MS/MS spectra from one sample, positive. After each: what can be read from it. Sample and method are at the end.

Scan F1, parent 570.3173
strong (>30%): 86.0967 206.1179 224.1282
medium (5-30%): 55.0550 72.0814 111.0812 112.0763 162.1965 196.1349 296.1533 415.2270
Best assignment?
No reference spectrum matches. Tentative formulas, best first: C27H50NNaO8P+ 0.66. If right, neutral C27H50NO8P, [M+Na]+. Under C27H50NNaO8P+: main product ions: 415.2270 C21H36O6P+, 224.1282 C12H18NO3+, 206.1179 C12H16NO2+, 112.0763 C6H10NO+, 111.0812 C7H11O+, 86.0967 C5H12N+, 72.0814 C4H10N+, 55.0550 C4H7+. Eluted at 9.3 min.

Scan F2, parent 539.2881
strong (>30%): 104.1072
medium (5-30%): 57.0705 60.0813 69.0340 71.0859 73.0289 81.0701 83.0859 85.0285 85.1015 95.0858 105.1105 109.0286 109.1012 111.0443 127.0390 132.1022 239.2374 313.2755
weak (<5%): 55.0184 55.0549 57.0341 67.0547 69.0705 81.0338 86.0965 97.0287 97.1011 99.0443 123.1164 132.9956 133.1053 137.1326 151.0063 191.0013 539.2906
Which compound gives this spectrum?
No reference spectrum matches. No formula scored well. Low-mass fragments fit 109.1012 C8H13+, 104.1072 C5H14NO+, 95.0858 C7H11+, 85.1015 C6H13+, 85.0285 C4H5O2+, 83.0859 C6H11+, 81.0701 C6H9+, 73.0289 C3H5O2+, 71.0859 C5H11+, 69.0340 C4H5O+, 60.0813 C3H10N+, 57.0705 C4H9+. Eluted at 9.4 min.

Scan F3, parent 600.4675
strong (>30%): 67.0547 [C5H7+] 109.1014 [C8H13+]
medium (5-30%): 57.0705 [C4H9+] 68.0583 69.0704 [C5H9+] 71.0860 [C5H11+] 81.0704 [C6H9+] 85.1017 [C6H13+] 89.0599 [C4H9O2+] 91.0544 [C7H7+] 93.0703 [C7H9+] 95.0493 [C6H7O+] 105.0704 [C8H9+] 107.0861 [C8H11+] 110.1048 119.0858 [C9H11+] 120.0892 121.1019 [C9H13+] 131.0864 [C10H11+] 133.0864 [C6H13O3+] 133.1021 [C10H13+] 135.0811 [C9H11O+] 142.0784 143.0862 [C11H11+] 145.1014 [C11H13+] 147.0813 [C10H11O+] 148.0846 157.1019 [C12H13+] 159.0815 [C11H11O+] 159.1177 [C12H15+] 161.0972 [C11H13O+] 167.1072 [C10H15O2+] 169.1012 [C13H13+] 173.1337 [C13H17+] 181.1017 [C14H13+] 233.1545 [C15H21O2+]
What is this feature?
Likely Polidocanol, CCCCCCCCCCCCOCCOCCOCCOCCOCCOCCOCCOCCOCCO or a close isomer (C30H62O10, [M+NH4]+). This scan alone may not settle the call. Confidence 0.77. Eluted at 9.6 min.
Candidates for C30H62O10 [M+NH4]+, with the chance of each: Polidocanol, CCCCCCCCCCCCOCCOCCOCCOCCOCCOCCOCCOCCOCCO 0.77 | none of these 0.23

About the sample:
Species: Cyanobacteria
Acquired on: Q Exactive
Preparation in this study: Crude extract and SPE fractions of cyanobacterium; C18 Kinetex 100 x 2.1 mm 1.6 um column; Q Exactive positive mode data-dependent MS2 with varying top-N; 5 uL injection.
Study design: Extracts and fractions of a cyanobacterium (strain 2286) were analysed by LC-MS/MS on a Q Exactive to benchmark data-dependent acquisition settings. Runs include crude extract, SPE fractions, and solvent blanks.
Sample metadata: extract: crude extract
Project: Cyanobacteria 2286 metabolomics on Q Exactive
